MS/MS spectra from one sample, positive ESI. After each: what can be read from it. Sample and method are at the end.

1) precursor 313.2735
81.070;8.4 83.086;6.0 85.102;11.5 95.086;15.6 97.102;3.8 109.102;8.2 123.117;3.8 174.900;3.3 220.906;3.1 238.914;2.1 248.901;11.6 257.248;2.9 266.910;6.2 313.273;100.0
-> Probably MG 16:0, C19H38O4, as [M+H-H2O]+. Estimated probability 0.71. Retention time: 562 s.

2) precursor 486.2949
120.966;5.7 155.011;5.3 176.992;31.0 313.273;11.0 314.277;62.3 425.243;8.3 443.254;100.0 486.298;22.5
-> Fragments: 443.254 C21H41NaO6P+, 176.992 C3H7NaO5P+. Probably LPE O-18:2, C23H46NO6P, as [M+Na]+. Estimated probability 0.83. Retention time: 566 s.

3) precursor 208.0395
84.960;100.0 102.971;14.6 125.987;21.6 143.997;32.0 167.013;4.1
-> Probably not a sample metabolite as such: calcium adduct ion, CaC7H10N3O2+. Estimated probability 0.80. Retention time: 568 s.

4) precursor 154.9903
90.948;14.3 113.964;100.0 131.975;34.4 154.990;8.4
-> Likely inorganic or metal-containing ion. Estimated probability 0.80. Retention time: 569 s.

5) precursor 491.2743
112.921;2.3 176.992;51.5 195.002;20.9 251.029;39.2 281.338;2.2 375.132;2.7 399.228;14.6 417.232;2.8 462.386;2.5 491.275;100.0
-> Probably LPG O-16:1, C22H45O8P, as [M+Na]+. Estimated probability 0.70. Retention time: 575 s.

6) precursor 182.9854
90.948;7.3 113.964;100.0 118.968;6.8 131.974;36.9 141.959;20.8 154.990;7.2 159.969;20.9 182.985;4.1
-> Likely inorganic or metal-containing ion. Estimated probability 0.80. Retention time: 579 s.

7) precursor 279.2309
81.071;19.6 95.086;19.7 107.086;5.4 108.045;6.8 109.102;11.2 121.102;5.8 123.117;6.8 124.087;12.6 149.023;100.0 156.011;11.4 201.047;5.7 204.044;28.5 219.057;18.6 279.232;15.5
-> Fragments: 109.102 C8H13+, 95.086 C7H11+, 81.071 C6H9+. The ion is C18H31O2+. May be an in-source fragment. Retention time: 583 s.

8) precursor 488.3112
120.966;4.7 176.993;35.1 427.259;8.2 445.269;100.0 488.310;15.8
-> Probably LPE O-18:1, C23H48NO6P, as [M+Na]+. Estimated probability 0.72. Retention time: 587 s.

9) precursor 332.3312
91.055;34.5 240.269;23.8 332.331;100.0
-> [M]+ of C23H42N; a weak lead is Benzyl-dimethyl-tetradecylammonium, CCCCCCCCCCCCCC[N+](C)(C)Cc1ccccc1 or something close to it. Likely class: Benzene and substituted derivatives. Estimated probability 0.58. Retention time: 588 s.
Possible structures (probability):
0.58 Benzyl-dimethyl-tetradecylammonium, CCCCCCCCCCCCCC[N+](C)(C)Cc1ccccc1 as [M]+
0.04 Piptamine(antibiotic), CCCCCCCCCCCCCCCN(C)Cc1ccccc1 as [M+H]+
0.04 N-benzylhexadecan-1-amine, CCCCCCCCCCCCCCCCNCc1ccccc1 as [M+H]+
0.34 other

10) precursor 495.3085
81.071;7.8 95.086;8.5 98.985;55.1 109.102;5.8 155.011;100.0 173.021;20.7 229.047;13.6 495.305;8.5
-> C24H48O8P+; most likely C24H47O8P as [M+H]+. No structure assigned. Likely class: Glycerophospholipids. Estimated probability 0.99. Retention time: 588 s.

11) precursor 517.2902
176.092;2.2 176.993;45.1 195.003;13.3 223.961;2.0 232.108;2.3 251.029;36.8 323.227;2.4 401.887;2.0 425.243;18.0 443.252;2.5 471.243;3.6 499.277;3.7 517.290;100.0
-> Tentatively the lipid LPG O-18:2 (C24H47O8P, [M+Na]+). Estimated probability 0.66. Retention time: 589 s.

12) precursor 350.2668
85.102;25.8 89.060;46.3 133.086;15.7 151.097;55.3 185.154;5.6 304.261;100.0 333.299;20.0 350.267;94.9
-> Neutral losses: CH2O2 to 304.261. Low-mass fragments fit 133.086 C6H13O3+, 89.060 C4H9O2+, 85.102 C6H13+. Formula: undetermined. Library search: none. Retention time: 591 s.

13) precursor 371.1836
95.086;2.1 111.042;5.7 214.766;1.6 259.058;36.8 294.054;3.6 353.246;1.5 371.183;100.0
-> C20H28NaO5+; most likely C20H28O5 as [M+Na]+. No structure assigned. Estimated probability 0.73. Retention time: 592 s.

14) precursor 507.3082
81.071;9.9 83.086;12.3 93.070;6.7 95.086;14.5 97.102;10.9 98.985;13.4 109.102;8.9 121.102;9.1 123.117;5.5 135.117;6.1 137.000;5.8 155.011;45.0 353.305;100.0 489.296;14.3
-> Tentatively the lipid LPG 19:1 (C25H49O9P, [M+H-H2O]+). This ion alone may not settle the call. Estimated probability 0.56. Retention time: 596 s.

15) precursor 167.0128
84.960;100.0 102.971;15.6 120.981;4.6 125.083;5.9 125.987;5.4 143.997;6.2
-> Likely inorganic or metal-containing ion. Estimated probability 0.80. Retention time: 598 s.

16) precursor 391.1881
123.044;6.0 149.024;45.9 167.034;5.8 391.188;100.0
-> C23H28NaO4+; most likely C23H28O4 as [M+Na]+. No structure assigned. Likely class: Benzene and substituted derivatives. This ion alone may not settle the call. Estimated probability 0.85. Retention time: 598 s.

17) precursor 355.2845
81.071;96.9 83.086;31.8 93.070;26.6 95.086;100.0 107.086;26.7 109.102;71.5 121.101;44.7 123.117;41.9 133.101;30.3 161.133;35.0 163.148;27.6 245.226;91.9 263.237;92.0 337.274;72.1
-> Neutral losses: H2O to 337.274. C21H39O4+; most likely C21H38O4 as [M+H]+. No structure assigned. Estimated probability 0.96. Retention time: 600 s.

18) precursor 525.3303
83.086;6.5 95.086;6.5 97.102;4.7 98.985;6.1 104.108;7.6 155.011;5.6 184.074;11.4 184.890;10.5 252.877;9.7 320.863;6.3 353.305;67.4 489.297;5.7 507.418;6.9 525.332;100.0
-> Low-mass fragments fit 104.108 C5H14NO+, 95.086 C7H11+, 83.086 C6H11+. Formula: undetermined. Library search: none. Retention time: 601 s.

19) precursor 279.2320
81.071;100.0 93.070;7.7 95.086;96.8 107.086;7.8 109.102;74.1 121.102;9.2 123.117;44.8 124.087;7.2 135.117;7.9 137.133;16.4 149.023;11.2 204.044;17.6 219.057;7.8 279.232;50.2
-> Assigned ions: 109.102 C8H13+, 95.086 C7H11+, 81.071 C6H9+. Probably FA 18:3, C18H30O2, as [M+H]+. Estimated probability 0.83. Retention time: 603 s.

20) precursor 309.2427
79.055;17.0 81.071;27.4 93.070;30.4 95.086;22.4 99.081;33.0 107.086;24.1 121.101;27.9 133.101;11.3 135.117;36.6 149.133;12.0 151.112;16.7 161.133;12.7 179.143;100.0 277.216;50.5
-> Neutral losses: CH4O to 277.216. Fragment formulas: 277.216 C18H29O2+, 179.143 C12H19O+, 135.117 C10H15+. Tentatively the lipid FA 18:3;O methyl ester (C19H32O3, [M+H]+). Estimated probability 0.64. Retention time: 603 s.

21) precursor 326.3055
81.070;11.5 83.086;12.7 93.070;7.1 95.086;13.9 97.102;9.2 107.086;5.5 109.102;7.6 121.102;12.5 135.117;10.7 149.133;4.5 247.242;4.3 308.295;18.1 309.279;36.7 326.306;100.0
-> Neutral losses: NH3 to 309.279, H2O to 308.295. Assigned ions: 309.279 C20H37O2+, 308.295 C20H38NO+, 121.102 C9H13+, 95.086 C7H11+, 83.086 C6H11+, 81.070 C6H9+. Tentatively the lipid NAE 18:1 (C20H39NO2, [M+H]+). Estimated probability 0.53. Retention time: 604 s.

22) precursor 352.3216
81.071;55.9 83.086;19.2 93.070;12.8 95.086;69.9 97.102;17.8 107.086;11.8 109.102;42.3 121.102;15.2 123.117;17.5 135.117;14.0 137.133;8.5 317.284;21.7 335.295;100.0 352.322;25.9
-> Neutral losses: NH3 to 335.295, H2O + NH3 to 317.284. Fragment formulas: 335.295 C22H39O2+, 317.284 C22H37O+, 109.102 C8H13+, 95.086 C7H11+, 83.086 C6H11+, 81.071 C6H9+. Tentatively the lipid FA 22:3 (C22H38O2, [M+NH4]+). Estimated probability 0.55. Retention time: 608 s.

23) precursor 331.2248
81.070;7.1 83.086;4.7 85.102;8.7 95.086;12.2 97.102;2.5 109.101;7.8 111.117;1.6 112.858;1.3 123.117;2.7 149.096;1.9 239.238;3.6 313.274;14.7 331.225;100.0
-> Best ion formula, uncertain: C19H32NaO3+. This ion alone may not settle the call. Estimated probability 0.73. Retention time: 609 s.

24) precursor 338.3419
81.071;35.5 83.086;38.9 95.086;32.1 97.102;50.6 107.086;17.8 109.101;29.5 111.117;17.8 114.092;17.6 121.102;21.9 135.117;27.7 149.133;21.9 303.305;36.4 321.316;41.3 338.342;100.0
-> Neutral losses: NH3 to 321.316, H2O + NH3 to 303.305. C22H44NO+; most likely C22H43NO as [M+H]+. No structure assigned. Likely class: Fatty Acyls. Estimated probability 0.96. Retention time: 610 s.

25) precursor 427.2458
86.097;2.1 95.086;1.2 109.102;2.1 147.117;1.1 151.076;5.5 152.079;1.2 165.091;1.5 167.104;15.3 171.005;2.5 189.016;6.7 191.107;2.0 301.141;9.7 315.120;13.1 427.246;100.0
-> Low-mass fragments fit 109.102 C8H13+, 95.086 C7H11+, 86.097 C5H12N+. Formula: undetermined. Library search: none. Retention time: 611 s.

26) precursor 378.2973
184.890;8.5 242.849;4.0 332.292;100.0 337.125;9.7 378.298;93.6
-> Neutral losses: CH2O2 to 332.292. Candidate ion formulas, none certain: C18H40N3O5+ 0.13. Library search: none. Retention time: 615 s.

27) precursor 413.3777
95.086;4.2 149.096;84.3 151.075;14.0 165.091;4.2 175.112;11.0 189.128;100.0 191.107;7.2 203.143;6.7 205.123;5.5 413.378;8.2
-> [M+H-H2O]+ of C29H50O2; a weak lead is alpha-Tocopherol, Cc1c(C)c2c(c(C)c1O)CCC(C)(CCCC(C)CCCC(C)CCCC(C)C)O2 or something close to it. Likely class: Prenol lipids. Estimated probability 0.61. Retention time: 615 s.
Possible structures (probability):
0.61 alpha-Tocopherol, Cc1c(C)c2c(c(C)c1O)CCC(C)(CCCC(C)CCCC(C)CCCC(C)C)O2 as [M+H-H2O]+
0.04 2,5,7,8-tetramethyl-2-(4,8,12-trimethyltridecyl)chromene, Cc1cc(C)c2c(c1C)OC(C)(CCCC(C)CCCC(C)CCCC(C)C)C=C2 as [M+H]+ (in silico)
0.03 2-hexadecyl-2,5,7,8-tetramethyl-3,4-dihydrochromen-6-ol, CCCCCCCCCCCCCCCCC1(C)CCc2c(C)c(O)c(C)c(C)c2O1 as [M+H-H2O]+
0.03 Cc1cc(C)c2c(c1C)OC(C)(CCCC(C)CCCC(C)CCCC(C)C)C(O)C2 as [M+H-H2O]+
0.03 Cc1c(C)c2c(c(C)c1O)CC(C)(CCCC(C)CCCC(C)CCCC(C)C)OC2 as [M+H-H2O]+
0.26 other

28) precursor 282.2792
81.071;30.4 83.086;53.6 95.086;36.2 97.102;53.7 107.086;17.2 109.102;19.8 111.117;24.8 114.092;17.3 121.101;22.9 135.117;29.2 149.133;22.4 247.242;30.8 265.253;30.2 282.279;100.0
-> Neutral losses: NH3 to 265.253, H2O + NH3 to 247.242. Tentatively the lipid FA 18:1 amide (C18H35NO, [M+H]+). Estimated probability 0.52. Retention time: 616 s.

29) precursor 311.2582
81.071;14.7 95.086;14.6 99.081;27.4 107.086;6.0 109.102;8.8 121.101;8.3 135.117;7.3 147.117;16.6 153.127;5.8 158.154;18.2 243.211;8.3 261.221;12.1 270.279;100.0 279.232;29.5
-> Neutral losses: CH4O to 279.232. Fragments: 279.232 C18H31O2+, 147.117 C11H15+, 99.081 C6H11O+. The ion is C19H35O3+. Some main peaks are unassigned, so the spectrum may be mixed. Retention time: 617 s.

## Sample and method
Species: Mus musculus
Mass spectrometer: Q Exactive
Preparation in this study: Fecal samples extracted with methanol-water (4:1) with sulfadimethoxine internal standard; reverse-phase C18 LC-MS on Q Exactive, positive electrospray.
This injection: health: healthy; material: feces; method: C18 reverse phase, positive ESI, Q Exactive; extract: methanol-water (4:1)
Title: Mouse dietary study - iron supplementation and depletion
